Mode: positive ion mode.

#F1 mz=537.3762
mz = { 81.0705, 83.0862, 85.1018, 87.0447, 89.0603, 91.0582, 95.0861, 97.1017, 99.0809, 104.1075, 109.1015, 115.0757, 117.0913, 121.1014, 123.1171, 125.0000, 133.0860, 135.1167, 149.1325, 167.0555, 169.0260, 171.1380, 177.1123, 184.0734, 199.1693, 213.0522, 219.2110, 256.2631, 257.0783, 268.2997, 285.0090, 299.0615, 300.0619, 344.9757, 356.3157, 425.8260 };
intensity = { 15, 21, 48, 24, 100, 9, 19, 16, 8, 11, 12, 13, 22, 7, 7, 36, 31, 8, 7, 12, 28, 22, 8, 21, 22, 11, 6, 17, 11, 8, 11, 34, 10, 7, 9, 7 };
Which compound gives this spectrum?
Low-mass fragments fit 149.1325 C11H17+, 135.1167 C10H15+, 123.1171 C9H15+, 121.1014 C9H13+, 117.0913 C6H13O2+, 115.0757 C6H11O2+, 109.1015 C8H13+, 104.1075 C5H14NO+, 99.0809 C6H11O+, 97.1017 C7H13+, 95.0861 C7H11+, 89.0603 C4H9O2+, 87.0447 C4H7O2+, 85.1018 C6H13+, 83.0862 C6H11+, 81.0705 C6H9+. Commonly read as 89.0603 (polyethylene glycol unit), though other structures fit. tR 37.2 min.

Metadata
Sample origin: Theonella swinhoei
Mass spectrometer: Q Exactive
Preparation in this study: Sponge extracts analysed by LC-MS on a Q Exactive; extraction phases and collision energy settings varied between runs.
Title: Theonella swinhoei (white chemotype)
